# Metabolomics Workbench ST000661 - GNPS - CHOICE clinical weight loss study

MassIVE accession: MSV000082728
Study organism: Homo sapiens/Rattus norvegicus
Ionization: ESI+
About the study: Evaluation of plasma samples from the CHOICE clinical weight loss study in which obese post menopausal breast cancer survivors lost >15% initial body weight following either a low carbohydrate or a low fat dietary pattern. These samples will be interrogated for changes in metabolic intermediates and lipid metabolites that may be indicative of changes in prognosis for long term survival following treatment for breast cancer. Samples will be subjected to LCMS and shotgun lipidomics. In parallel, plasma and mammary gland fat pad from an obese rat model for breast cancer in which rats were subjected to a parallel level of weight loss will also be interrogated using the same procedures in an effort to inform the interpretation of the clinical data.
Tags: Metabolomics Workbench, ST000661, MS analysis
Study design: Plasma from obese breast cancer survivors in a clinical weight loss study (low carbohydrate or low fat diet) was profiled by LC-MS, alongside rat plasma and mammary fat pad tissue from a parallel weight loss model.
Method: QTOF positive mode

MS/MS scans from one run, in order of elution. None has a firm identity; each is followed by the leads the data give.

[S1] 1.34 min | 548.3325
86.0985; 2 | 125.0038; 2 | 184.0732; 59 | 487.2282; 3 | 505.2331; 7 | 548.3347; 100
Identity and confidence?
Ion formula probably C27H51NO8P+. Confidence 0.82.
Fragment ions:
- 184.0732 C5H15NO4P+
- 548.3347 C27H51NO8P+ (precursor)

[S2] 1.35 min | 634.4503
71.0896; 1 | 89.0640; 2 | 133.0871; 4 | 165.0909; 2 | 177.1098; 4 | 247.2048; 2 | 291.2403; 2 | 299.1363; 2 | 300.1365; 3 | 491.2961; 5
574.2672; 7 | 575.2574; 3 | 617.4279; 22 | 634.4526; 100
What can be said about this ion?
Tentatively Nonoxynol-9, CCCCCCCCCc1ccc(OCCOCCOCCOCCOCCOCCOCCOCCOCCO)cc1 (C33H60O10, [M+NH4]+). Likely class: Phenol ethers. This scan alone may not settle the call. Confidence 0.58.
Possible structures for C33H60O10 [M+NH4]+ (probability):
- 58% Nonoxynol-9, CCCCCCCCCc1ccc(OCCOCCOCCOCCOCCOCCOCCOCCOCCO)cc1
- 6% CCC(C)CCC(CC)c1ccc(OCCOCCOCCOCCOCCOCCOCCOCCOCCO)cc1
- 5% CCC(C)CC(C)(CC)c1ccc(OCCOCCOCCOCCOCCOCCOCCOCCOCCO)cc1
- 3% CCCCCCC(C)(C)c1ccc(OCCOCCOCCOCCOCCOCCOCCOCCOCCO)cc1
- 28% none of these
Fragment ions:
- 133.0871 C6H13O3+
- 165.0909 C10H13O2+
- 299.1363 C11H23O9+
- 300.1365 C18H20O4+•
- 617.4279 C33H61O10+ (NH3 lost)
- 634.4526 C33H64NO10+ (precursor)

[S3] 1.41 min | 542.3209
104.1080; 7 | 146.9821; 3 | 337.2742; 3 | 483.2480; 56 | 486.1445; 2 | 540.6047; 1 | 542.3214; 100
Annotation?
C26H50NNaO7P+; most likely C26H50NO7P as [M+Na]+. No structure assigned. Confidence 0.96.
Fragment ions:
- 104.1080 C5H14NO+
- 146.9821 C2H5NaO4P+
- 483.2480 C23H41NaO7P+ (C3H9N lost)
- 542.3214 C26H50NNaO7P+ (precursor)

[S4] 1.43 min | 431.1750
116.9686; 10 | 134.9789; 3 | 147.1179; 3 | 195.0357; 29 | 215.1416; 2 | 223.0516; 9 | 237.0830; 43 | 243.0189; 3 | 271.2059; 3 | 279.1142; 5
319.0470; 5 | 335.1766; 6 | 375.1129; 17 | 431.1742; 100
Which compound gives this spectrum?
Losses from the precursor: C4H8 to 375.1129. Small ions: 147.1179 C11H15+. Formula: undetermined. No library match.

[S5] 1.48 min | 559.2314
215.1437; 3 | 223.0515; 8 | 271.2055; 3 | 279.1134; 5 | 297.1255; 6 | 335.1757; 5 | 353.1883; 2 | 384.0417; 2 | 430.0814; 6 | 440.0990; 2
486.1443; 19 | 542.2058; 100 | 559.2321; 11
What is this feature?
Losses from the precursor: NH3 to 542.2058. Formula candidates: C25H39N2O10S+ (92% of fragment height); C32H32N4NaO4+ (96% of fragment height); C28H36ClN4O6+ (96% of fragment height). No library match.

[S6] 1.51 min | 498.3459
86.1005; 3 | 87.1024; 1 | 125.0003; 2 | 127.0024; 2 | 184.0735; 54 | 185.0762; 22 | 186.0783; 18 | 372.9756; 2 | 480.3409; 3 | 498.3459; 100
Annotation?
Ion formula C24H51NO7P+; adduct and structure open. Likely class: Glycerophospholipids. What was isolated is the M+2 isotope of that ion. Confidence 0.91.

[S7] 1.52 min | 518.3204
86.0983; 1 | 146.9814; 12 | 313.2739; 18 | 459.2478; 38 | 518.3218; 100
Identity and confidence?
A weak lead: LPC 16:0, C24H50NO7P, [M+Na]+. Confidence 0.64.
Fragment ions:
- 146.9814 C2H5NaO4P+
- 313.2739 C19H37O3+
- 459.2478 C21H41NaO7P+ (C3H9N lost)
- 518.3218 C24H50NNaO7P+ (precursor)

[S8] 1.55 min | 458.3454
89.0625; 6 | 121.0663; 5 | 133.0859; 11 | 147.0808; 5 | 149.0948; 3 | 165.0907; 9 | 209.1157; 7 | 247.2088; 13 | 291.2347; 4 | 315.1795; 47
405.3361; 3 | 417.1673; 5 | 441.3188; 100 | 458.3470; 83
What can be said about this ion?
Ion formula probably C25H48NO6+. This scan alone may not settle the call.

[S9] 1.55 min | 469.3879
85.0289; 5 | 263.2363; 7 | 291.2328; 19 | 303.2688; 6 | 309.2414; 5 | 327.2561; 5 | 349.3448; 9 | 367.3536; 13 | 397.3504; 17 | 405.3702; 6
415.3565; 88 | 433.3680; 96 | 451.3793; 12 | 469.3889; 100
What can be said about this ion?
C28H53O5+; most likely C28H52O5 as [M+H]+. No structure assigned. Confidence 0.86.
Fragment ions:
- 85.0289 C4H5O2+
- 263.2363 C18H31O+
- 415.3565 C28H47O2+ (3 H2O lost)
- 433.3680 C28H49O3+ (2 H2O lost)
- 451.3793 C28H51O4+ (H2O lost)
- 469.3889 C28H53O5+ (precursor)

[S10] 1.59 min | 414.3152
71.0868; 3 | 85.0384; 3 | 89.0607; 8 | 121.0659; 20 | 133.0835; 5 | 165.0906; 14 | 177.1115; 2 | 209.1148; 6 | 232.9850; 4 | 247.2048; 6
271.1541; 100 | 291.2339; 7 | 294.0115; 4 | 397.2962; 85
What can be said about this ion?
Small ions: 121.0659 C8H9O+, 89.0607 C4H9O2+. Formula: undetermined. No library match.

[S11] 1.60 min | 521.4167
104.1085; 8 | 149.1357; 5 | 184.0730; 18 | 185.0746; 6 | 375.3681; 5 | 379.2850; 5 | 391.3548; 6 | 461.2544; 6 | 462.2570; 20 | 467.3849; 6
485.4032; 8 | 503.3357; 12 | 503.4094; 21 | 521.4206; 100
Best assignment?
Losses from the precursor: H2O to 503.4094. Formula: undetermined. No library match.

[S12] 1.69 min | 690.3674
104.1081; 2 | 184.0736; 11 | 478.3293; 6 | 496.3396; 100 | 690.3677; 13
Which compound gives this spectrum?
Formula candidates: C33H56NO14+ (94% of fragment height). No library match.

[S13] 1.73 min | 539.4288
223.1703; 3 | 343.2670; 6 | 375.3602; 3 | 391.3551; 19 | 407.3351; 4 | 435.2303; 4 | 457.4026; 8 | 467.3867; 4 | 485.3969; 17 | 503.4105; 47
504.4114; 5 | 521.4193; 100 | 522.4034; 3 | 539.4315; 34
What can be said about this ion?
Losses from the precursor: H2O to 521.4193, 2 H2O to 503.4105. Formula: undetermined. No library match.

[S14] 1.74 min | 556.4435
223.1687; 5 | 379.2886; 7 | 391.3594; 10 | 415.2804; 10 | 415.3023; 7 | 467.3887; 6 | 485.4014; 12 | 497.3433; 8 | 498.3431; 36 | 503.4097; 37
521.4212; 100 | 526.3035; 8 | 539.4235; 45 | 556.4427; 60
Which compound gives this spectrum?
Ion formula probably C28H62NO9+. This scan alone may not settle the call. Much of the strong signal is not assigned to this ion.

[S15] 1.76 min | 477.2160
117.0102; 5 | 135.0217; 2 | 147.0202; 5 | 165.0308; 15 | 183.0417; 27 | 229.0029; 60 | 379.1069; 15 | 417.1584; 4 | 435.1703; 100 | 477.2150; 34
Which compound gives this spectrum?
Ion formula probably C22H39O7P2+. Confidence 0.74.
Fragment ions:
- 147.0202 C5H8O3P+
- 165.0308 C5H10O4P+
- 229.0029 C5H11O6P2+
- 379.1069 C15H25O7P2+ (C7H14 lost)
- 417.1584 C19H31O6P2+ (C3H8O lost)
- 435.1703 C19H33O7P2+ (C3H6 lost)
- 477.2150 C22H39O7P2+ (precursor)

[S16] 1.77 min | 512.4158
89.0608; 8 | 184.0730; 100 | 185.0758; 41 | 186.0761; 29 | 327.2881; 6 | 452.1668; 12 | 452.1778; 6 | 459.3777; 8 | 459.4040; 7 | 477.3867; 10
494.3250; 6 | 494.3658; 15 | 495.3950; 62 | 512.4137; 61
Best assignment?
Small ions: 89.0608 C4H9O2+. Formula: undetermined. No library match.

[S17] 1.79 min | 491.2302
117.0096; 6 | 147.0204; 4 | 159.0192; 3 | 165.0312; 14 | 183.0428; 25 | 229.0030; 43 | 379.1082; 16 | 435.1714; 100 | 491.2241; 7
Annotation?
Ion formula probably C23H41O7P2+. Confidence 0.59.
Fragment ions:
- 147.0204 C5H8O3P+
- 165.0312 C5H10O4P+
- 229.0030 C5H11O6P2+
- 379.1082 C15H25O7P2+
- 435.1714 C19H33O7P2+ (C4H8 lost)

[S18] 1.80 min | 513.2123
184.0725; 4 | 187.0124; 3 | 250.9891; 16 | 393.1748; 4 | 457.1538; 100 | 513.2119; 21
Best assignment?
Ion formula probably C28H33O9+. This scan alone may not settle the call.

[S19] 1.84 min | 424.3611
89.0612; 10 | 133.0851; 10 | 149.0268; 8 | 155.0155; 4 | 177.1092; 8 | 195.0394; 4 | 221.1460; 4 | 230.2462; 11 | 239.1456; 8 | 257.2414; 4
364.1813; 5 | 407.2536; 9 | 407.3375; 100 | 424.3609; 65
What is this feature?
Losses from the precursor: NH3 to 407.3375. Formula candidates: C26H50NOS+ (27% of fragment height). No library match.

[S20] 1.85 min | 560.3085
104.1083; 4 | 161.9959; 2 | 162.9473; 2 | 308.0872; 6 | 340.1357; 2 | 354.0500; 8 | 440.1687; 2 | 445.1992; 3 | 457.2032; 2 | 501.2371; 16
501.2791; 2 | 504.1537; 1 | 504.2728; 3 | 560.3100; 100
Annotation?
Ion formula probably C26H52KNO7P+. This scan alone may not settle the call.

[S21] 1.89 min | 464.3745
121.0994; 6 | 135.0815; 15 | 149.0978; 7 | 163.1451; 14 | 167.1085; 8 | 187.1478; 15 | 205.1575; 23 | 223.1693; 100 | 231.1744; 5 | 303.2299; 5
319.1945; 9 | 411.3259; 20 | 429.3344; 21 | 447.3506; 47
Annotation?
Ion formula C28H50NO4+; adduct and structure open. This scan alone may not settle the call. Confidence 0.92.
Fragment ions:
- 135.0815 C9H11O+
- 187.1478 C14H19+
- 223.1693 C14H23O2+
- 231.1744 C16H23O+
- 411.3259 C28H43O2+ (2 H2O + NH3 lost)
- 447.3506 C28H47O4+ (NH3 lost)

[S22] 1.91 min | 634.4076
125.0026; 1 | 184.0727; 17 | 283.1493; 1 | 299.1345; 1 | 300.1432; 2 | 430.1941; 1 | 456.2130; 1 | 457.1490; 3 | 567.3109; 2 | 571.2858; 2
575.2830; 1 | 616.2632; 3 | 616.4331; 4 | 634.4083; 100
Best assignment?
Ion formula probably C32H61NO9P+. Confidence 0.74.
Fragment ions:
- 184.0727 C9H12O4+•
- 634.4083 C32H61NO9P+ (precursor)

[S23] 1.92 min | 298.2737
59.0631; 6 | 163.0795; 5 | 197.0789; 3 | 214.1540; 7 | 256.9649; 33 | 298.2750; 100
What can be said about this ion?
Ion formula C18H36NO2+; adduct and structure open.

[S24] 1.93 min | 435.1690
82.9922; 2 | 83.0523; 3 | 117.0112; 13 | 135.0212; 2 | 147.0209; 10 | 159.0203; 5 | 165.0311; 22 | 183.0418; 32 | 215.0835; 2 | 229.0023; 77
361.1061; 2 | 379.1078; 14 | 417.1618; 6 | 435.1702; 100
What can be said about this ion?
C19H33O7P2+; most likely C19H32O7P2 as [M+H]+. No structure assigned. Confidence 0.81.
Possible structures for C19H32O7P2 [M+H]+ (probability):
- 18% CC(C)(C)c1ccc(OP2OCC(CO)(COP(O)O)CO2)c(C(C)(C)C)c1 (in silico)
- 82% none of these
Fragment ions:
- 147.0209 C5H8O3P+
- 159.0203 C6H8O3P+
- 165.0311 C5H10O4P+
- 229.0023 C5H11O6P2+
- 379.1078 C15H25O7P2+ (C4H8 lost)
- 417.1618 C19H31O6P2+ (H2O lost)
- 435.1702 C19H33O7P2+ (precursor)

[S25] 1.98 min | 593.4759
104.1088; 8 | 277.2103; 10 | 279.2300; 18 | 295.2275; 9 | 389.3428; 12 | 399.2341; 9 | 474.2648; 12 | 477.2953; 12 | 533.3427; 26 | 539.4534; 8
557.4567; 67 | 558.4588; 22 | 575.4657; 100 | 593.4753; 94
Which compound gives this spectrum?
Losses from the precursor: H2O to 575.4657, 2 H2O to 557.4567. Formula: undetermined. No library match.

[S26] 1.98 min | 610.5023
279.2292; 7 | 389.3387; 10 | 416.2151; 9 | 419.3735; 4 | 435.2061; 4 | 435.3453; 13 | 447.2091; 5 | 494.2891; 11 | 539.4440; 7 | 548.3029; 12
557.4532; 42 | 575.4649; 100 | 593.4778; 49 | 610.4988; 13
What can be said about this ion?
Ion formula probably C36H68NO6+. Another ion of the same compound would help confirm this.

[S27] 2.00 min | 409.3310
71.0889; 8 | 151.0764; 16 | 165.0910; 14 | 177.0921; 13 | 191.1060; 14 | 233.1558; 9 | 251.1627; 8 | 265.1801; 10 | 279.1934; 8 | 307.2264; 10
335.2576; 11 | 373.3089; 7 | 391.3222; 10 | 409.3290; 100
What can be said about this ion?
Losses from the precursor: H2O to 391.3222. Formula: undetermined. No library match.

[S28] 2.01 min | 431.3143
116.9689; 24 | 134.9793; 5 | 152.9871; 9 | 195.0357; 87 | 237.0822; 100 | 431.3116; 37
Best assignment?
Ion formula probably C25H44NaO4+. Another ion of the same compound would help confirm this. Much of the strong signal is not assigned to this ion.

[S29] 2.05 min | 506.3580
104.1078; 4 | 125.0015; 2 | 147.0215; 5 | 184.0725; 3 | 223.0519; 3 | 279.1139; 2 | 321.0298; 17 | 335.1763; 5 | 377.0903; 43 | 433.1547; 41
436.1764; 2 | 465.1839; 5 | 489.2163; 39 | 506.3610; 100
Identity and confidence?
Ion formula probably C26H53NO6P+. Much of the strong signal is not assigned to this ion.
